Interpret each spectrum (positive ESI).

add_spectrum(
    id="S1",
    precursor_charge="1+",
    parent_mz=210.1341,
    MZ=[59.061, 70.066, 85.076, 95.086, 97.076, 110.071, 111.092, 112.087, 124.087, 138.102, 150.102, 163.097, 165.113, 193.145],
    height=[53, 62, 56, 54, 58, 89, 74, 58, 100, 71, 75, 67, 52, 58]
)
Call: Tentative composition C9H16N5O+. This ion alone may not settle the call. Confidence 0.79. RT 9.6 min.
Peak assignments: 59.061 C2H7N2+ | 70.066 C4H8N+ | 85.076 C4H9N2+ | 97.076 C5H9N2+ | 110.071 C5H8N3+ | 111.092 C6H11N2+ loss of C3H5N3O | 112.087 C5H10N3+ loss of C4H6N2O | 124.087 C6H10N3+ loss of C3H6N2O | 138.102 C7H12N3+ loss of C2H4N2O | 150.102 C8H12N3+ loss of CH4N2O | 163.097 C8H11N4+ loss of CH5NO | 165.113 C8H13N4+ loss of CH3NO

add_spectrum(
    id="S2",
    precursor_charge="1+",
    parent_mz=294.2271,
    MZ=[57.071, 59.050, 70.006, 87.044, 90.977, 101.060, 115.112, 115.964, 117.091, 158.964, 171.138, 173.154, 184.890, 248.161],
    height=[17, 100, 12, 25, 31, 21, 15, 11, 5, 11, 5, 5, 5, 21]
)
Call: Tentative composition C14H32NO5+. Confidence 0.82. RT 9.7 min.
Peak assignments: 57.071 C4H9+ | 59.050 C3H7O+ | 87.044 C4H7O2+ | 101.060 C5H9O2+ | 115.112 C7H15O+ | 117.091 C6H13O2+ | 173.154 C10H21O2+

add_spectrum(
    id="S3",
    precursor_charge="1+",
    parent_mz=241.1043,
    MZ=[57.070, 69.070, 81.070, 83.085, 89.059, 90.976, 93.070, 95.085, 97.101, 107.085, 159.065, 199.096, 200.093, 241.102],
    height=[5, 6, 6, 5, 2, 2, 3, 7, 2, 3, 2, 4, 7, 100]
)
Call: Fragments with one fitting formula: 97.101 C7H13+, 95.085 C7H11+, 89.059 C4H9O2+, 83.085 C6H11+, 81.070 C6H9+, 69.070 C5H9+, 57.070 C4H9+. Commonly read as 89.059 (polyethylene glycol unit), though other structures fit. No formula scored well. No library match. RT 9.6 min.

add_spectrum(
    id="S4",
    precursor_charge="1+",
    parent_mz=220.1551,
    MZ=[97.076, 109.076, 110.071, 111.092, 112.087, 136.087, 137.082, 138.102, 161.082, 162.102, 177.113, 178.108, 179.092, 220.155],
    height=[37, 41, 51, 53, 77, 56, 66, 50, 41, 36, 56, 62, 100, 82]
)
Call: Tentative composition C11H18N5+. Confidence 0.52. RT 9.6 min.
Peak assignments: 97.076 C5H9N2+ | 109.076 C6H9N2+ | 110.071 C5H8N3+ | 111.092 C6H11N2+ | 112.087 C5H10N3+ | 136.087 C7H10N3+ loss of C4H8N2 | 137.082 C6H9N4+ loss of C5H9N | 138.102 C7H12N3+ loss of C4H6N2 | 161.082 C8H9N4+ loss of C3H9N | 162.102 C9H12N3+ loss of C2H6N2 | 178.108 C8H12N5+ loss of C3H6 | 220.155 C11H18N5+ (precursor)

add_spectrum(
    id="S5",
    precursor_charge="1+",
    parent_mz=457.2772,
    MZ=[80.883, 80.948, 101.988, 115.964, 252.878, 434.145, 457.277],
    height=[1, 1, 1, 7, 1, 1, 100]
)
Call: Tentative composition C28H41O3S+. A better scan would help confirm this. RT 9.6 min.

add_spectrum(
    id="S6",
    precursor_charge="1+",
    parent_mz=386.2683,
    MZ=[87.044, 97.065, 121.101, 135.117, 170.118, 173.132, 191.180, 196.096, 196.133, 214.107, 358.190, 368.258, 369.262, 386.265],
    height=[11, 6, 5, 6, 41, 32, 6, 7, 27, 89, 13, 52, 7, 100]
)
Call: Precursor loses H2O to 368.258. Fragments with one fitting formula: 173.132 C13H17+, 135.117 C10H15+, 121.101 C9H13+, 87.044 C4H7O2+. No formula scored well. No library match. RT 9.6 min.

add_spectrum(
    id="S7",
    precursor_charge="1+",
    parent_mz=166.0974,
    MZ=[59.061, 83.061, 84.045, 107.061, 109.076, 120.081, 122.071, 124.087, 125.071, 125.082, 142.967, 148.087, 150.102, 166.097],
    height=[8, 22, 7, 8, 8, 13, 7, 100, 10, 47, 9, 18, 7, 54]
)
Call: Ion C8H12N3O+, likely [M+H]+ of C8H11N3O; structure open. Confidence 0.87. RT 9.6 min.
Peak assignments: 59.061 C2H7N2+ | 83.061 C4H7N2+ loss of C4H5NO | 84.045 C4H6NO+ loss of C4H6N2 | 107.061 C6H7N2+ loss of C2H5NO | 109.076 C6H9N2+ loss of C2H3NO | 122.071 C6H8N3+ loss of C2H4O | 124.087 C6H10N3+ loss of C2H2O | 125.071 C6H9N2O+ loss of C2H3N | 148.087 C8H10N3+ loss of H2O | 166.097 C8H12N3O+ (precursor)
Chance of each structure for C8H11N3O [M+H]+: N-(2,5-dimethylpyrimidin-4-yl)acetamide, CC(=O)Nc1nc(C)ncc1C (in silico) (9%) | CC(=O)Nc1cnc(C)nc1C (in silico) (4%) | CC(=O)Nc1nc(C)cnc1C (in silico) (4%) | something else (83%)

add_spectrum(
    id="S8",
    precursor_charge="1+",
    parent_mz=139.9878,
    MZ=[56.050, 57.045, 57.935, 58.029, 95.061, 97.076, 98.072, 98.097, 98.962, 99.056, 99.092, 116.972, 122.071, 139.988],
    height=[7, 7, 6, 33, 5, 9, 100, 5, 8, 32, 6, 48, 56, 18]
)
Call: No formula scored well. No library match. RT 9.6 min.

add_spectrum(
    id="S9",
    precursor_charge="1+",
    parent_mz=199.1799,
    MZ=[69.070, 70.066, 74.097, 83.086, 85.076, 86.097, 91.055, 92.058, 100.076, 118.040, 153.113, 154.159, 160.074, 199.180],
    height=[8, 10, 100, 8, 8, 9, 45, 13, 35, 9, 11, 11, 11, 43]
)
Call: Ion C11H23N2O+, likely [M+H]+ of C11H22N2O; structure open. A better scan would help confirm this. Confidence 0.87. RT 9.6 min.
Peak assignments: 69.070 C5H9+ | 70.066 C4H8N+ | 74.097 C4H12N+ | 83.086 C6H11+ | 85.076 C4H9N2+ | 86.097 C5H12N+ | 91.055 C7H7+ | 100.076 C5H10NO+ loss of C6H13N | 154.159 C10H20N+ loss of CH3NO | 199.180 C11H23N2O+ (precursor)
Chance of each structure for C11H22N2O [M+H]+: 3-cyclohexyl-1,1-diethylurea, CCN(CC)C(=O)NC1CCCCC1 (24%) | something else (76%)

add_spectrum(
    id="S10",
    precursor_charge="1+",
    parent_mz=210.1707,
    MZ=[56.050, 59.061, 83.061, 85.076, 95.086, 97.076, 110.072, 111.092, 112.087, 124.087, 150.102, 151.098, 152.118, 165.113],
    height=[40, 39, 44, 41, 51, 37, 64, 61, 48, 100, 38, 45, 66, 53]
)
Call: Precursor loses C2H7N to 165.113, C3H9N to 151.098. Tentative formulas, best first: C10H20N5+ 0.89. The first would be C10H19N5 as [M+H]+. If C10H20N5+: assigned ions: 165.113 C8H13N4+, 152.118 C8H14N3+, 151.098 C7H11N4+, 150.102 C8H12N3+, 124.087 C6H10N3+, 112.087 C5H10N3+, 111.092 C6H11N2+, 110.072 C5H8N3+, 97.076 C5H9N2+, 95.086 C7H11+, 85.076 C4H9N2+, 83.061 C4H7N2+, 59.061 C2H7N2+, 56.050 C3H6N+. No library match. RT 9.6 min.

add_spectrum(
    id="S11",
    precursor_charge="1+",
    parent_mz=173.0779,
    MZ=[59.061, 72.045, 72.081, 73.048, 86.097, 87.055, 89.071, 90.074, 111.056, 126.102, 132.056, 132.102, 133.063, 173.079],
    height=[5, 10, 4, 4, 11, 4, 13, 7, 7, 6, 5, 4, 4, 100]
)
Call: Fragments with one fitting formula: 111.056 C5H7N2O+. No formula scored well. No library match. RT 9.6 min.

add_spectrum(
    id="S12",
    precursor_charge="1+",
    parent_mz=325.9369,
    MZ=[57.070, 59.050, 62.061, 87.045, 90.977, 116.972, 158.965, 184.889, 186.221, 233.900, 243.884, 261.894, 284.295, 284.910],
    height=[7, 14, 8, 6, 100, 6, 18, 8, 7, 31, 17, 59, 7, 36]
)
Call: Likely inorganic or metal-containing ion. Confidence 0.80. RT 9.7 min.

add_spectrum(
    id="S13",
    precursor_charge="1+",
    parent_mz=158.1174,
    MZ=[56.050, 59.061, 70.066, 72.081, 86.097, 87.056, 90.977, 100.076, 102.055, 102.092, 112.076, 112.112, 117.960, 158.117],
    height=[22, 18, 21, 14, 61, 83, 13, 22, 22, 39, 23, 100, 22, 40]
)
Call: Ion C8H16NO2+, likely [M+H]+ of C8H15NO2; structure open. Confidence 0.83. RT 9.6 min.
Peak assignments: 56.050 C3H6N+ | 70.066 C4H8N+ loss of C4H8O2 | 72.081 C4H10N+ loss of C4H6O2 | 86.097 C5H12N+ loss of C3H4O2 | 100.076 C5H10NO+ loss of C3H6O | 102.055 C4H8NO2+ loss of C4H8 | 102.092 C5H12NO+ loss of C3H4O | 112.076 C6H10NO+ loss of C2H6O | 112.112 C7H14N+ loss of CH2O2 | 158.117 C8H16NO2+ (precursor)
Chance of each structure for C8H15NO2 [M+H]+: 2-(ethenylamino)-4-methylpentanoic acid, C=CNC(CC(C)C)C(=O)O (12%) | 2-methyl-4-(2-methylpropyl)-1,3-oxazolidin-5-one, CC(C)CC1NC(C)OC1=O (4%) | something else (84%)

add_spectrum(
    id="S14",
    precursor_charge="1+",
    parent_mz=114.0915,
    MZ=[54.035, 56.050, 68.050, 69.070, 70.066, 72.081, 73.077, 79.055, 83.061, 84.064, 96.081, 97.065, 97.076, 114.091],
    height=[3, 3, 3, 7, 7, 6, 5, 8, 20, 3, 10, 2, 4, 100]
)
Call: Ion C6H12NO+, likely [M+H]+ of C6H11NO; structure open. Confidence 0.79. RT 9.5 min.
Peak assignments: 54.035 C3H4N+ loss of C3H8O | 56.050 C3H6N+ loss of C3H6O | 68.050 C4H6N+ loss of C2H6O | 69.070 C5H9+ loss of CH3NO | 70.066 C4H8N+ loss of C2H4O | 72.081 C4H10N+ loss of C2H2O | 79.055 C6H7+ loss of H2O + NH3 | 96.081 C6H10N+ loss of H2O | 97.065 C6H9O+ loss of NH3 | 114.091 C6H12NO+ (precursor)
Chance of each structure for C6H11NO [M+H]+: Caprolactam, OC1=NCCCCC1 (41%) | 3-iminohexan-2-one, CCCC(=N)C(C)=O (4%) | something else (55%)

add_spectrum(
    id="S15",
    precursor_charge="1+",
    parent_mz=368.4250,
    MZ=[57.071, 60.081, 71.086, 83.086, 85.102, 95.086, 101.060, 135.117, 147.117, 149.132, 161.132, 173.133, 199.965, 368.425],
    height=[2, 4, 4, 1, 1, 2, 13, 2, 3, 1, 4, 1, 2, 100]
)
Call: Tentative composition C25H54N+. RT 9.7 min.

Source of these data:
Instrument: Q Exactive
Study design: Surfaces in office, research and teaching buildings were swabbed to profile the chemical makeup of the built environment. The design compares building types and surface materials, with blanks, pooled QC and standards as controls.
Run details: run type: standard; method: C18 positive ESI Q Exactive Plus
Title: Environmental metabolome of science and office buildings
Keywords: built environment
